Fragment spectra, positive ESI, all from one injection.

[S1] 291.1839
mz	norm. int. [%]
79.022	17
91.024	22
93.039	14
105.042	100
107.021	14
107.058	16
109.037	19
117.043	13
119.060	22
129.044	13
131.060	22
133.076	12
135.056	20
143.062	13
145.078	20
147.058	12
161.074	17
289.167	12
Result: Low-mass fragments fit 133.076 C8H9N2+, 131.060 C8H7N2+, 129.044 C8H5N2+. RT 0.4 min.

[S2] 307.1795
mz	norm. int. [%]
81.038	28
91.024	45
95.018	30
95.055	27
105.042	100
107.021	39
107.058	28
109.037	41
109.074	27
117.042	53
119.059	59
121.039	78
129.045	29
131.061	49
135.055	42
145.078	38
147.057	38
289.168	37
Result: Losses from the precursor: H2O to 289.168. Low-mass fragments fit 131.061 C8H7N2+, 129.045 C8H5N2+. RT 0.4 min.

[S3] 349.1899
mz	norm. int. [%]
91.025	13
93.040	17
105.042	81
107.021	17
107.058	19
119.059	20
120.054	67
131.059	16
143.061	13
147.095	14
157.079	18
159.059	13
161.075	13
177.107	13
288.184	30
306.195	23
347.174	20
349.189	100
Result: Unknown. RT 0.5 min.

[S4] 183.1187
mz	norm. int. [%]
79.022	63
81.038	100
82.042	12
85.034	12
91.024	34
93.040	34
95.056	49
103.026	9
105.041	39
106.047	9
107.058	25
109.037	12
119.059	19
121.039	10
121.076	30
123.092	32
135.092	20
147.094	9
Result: No confident match or formula. RT 0.6 min.

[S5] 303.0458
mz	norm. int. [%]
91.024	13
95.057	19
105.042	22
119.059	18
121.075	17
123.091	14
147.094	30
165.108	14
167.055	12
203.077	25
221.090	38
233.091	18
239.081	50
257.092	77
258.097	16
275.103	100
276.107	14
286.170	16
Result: No confident match or formula. RT 0.6 min.

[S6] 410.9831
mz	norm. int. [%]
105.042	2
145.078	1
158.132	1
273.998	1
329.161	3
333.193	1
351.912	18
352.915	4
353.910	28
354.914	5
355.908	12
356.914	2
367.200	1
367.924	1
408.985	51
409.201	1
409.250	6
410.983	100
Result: Likely inorganic or metal-containing ion. Confidence 0.80. RT 0.6 min.

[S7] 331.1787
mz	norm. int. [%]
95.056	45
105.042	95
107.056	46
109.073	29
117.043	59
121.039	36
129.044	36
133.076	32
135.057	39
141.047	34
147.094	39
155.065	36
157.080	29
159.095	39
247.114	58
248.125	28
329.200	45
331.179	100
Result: Best ion formula, uncertain: C20H24N2NaO+. RT 0.6 min.

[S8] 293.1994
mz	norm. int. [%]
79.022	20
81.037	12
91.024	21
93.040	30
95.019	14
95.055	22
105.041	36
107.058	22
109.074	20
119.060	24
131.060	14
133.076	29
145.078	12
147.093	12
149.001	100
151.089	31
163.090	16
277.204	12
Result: Low-mass fragments fit 133.076 C8H9N2+, 131.060 C8H7N2+. RT 0.8 min.

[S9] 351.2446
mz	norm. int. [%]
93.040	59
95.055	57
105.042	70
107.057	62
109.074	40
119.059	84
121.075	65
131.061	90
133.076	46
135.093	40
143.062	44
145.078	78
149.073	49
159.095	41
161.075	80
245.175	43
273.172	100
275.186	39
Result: Low-mass fragments fit 133.076 C8H9N2+. RT 0.8 min.

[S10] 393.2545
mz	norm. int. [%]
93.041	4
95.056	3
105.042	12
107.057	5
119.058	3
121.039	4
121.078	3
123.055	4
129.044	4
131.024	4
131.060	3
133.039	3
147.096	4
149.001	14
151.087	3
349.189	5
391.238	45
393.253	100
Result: Low-mass fragments fit 151.087 C8H11N2O+, 131.060 C8H7N2+, 129.044 C8H5N2+, 123.055 C6H7N2O+. RT 0.8 min.

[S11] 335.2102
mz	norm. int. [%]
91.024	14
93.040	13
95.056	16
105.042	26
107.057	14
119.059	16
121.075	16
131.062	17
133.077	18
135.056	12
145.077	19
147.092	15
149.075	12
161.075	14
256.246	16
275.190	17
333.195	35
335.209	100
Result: Low-mass fragments fit 147.092 C9H11N2+, 133.077 C8H9N2+. RT 0.9 min.

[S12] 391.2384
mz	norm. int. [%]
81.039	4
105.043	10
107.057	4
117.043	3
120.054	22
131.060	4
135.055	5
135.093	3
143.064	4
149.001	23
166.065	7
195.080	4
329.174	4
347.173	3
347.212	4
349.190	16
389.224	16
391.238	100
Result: Losses from the precursor: C3H6 to 349.190. Low-mass fragments fit 131.060 C8H7N2+. RT 0.9 min.

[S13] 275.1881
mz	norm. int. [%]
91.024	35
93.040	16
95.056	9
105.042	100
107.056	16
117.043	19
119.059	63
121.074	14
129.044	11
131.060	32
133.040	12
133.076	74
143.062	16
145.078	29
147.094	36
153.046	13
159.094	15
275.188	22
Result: Low-mass fragments fit 133.076 C8H9N2+, 131.060 C8H7N2+. RT 0.9 min.

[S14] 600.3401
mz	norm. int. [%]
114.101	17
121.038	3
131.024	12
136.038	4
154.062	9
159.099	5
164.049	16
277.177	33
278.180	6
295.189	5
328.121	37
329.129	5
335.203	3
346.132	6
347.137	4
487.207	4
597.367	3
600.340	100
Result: Unassigned. RT 1.2 min.

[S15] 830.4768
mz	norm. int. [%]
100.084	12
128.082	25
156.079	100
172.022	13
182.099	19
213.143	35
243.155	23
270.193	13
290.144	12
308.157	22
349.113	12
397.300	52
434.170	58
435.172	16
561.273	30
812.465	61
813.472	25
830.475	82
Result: Losses from the precursor: H2O to 812.465. Low-mass fragments fit 128.082 C5H10N3O+. RT 1.9 min.

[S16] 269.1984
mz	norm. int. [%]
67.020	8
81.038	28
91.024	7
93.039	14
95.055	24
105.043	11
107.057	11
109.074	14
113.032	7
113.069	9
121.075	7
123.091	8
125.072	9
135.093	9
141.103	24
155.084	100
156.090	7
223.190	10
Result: Low-mass fragments fit 141.103 C7H13N2O+, 123.091 C7H11N2+. RT 1.9 min.

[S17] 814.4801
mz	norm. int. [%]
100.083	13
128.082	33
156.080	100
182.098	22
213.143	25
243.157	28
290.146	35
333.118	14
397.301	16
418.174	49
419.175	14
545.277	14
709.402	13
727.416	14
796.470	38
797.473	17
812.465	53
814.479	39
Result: Losses from the precursor: H2O to 796.470. Low-mass fragments fit 128.082 C5H10N3O+. RT 2.4 min.

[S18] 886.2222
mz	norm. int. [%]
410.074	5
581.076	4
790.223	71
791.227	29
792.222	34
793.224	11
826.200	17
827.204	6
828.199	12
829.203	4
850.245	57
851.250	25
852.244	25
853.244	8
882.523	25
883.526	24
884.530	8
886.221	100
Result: Losses from the precursor: HCl to 850.245, C2H4O2 to 826.200. RT 2.4 min.

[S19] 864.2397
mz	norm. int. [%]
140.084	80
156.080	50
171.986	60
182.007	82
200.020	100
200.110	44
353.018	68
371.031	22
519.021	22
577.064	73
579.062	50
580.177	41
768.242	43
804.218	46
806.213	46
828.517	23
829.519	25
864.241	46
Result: Losses from the precursor: C2H4O2 to 804.218. RT 2.4 min.

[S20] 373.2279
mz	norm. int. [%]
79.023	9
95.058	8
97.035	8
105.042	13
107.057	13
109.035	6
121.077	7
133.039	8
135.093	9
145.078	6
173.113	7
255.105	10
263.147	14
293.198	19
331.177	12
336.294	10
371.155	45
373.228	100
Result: Unknown. RT 2.6 min.

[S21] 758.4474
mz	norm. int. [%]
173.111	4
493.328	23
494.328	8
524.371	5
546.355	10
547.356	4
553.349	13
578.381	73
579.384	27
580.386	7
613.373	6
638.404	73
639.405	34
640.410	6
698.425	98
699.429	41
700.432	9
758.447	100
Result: Losses from the precursor: C2H4O2 to 698.425, C6H12O6 to 578.381. RT 2.6 min.

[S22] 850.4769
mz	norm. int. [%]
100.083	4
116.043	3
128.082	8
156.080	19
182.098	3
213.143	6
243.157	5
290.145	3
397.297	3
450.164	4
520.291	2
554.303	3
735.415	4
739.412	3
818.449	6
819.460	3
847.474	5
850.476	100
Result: Losses from the precursor: CH4O to 818.449. Low-mass fragments fit 128.082 C5H10N3O+. RT 2.7 min.

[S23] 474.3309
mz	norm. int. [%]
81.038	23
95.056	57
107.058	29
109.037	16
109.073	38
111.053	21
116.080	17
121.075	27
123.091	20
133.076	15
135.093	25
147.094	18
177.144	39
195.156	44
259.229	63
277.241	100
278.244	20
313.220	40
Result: Low-mass fragments fit 133.076 C8H9N2+, 123.091 C7H11N2+. RT 2.7 min.

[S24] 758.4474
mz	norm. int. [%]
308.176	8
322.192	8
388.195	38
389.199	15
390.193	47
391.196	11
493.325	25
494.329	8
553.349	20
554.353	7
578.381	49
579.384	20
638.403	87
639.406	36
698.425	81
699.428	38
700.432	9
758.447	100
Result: Losses from the precursor: C2H4O2 to 698.425, C6H12O6 to 578.381. RT 3.1 min.

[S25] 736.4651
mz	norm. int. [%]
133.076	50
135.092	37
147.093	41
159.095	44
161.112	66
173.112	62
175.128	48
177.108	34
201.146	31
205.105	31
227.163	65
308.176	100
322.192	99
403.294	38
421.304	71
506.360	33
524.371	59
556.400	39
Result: Losses from the precursor: C6H12O6 to 556.400. Low-mass fragments fit 135.092 C8H11N2+, 133.076 C8H9N2+. RT 3.2 min.

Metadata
Organism: Moorena bouillonii
Instrument: impact HD
Study design: Crude extracts of field-collected -cultured Moorena bouillonii and related Lyngbya cyanobacteria from many tropical sites were profiled by LC-MS/MS for molecular networking. Samples include QC and analysis blanks; sites include shrimp-associated and non-associated collections.
Material: cyanobacterial biomass
Latitude and longitude as deposited: 13.45 N, 144.66 E
Extract: dichloromethane-methanol (2:1)
Setting: Guam
Shrimp association: nonshrimp
Dataset: Moorena bouillonii extracts
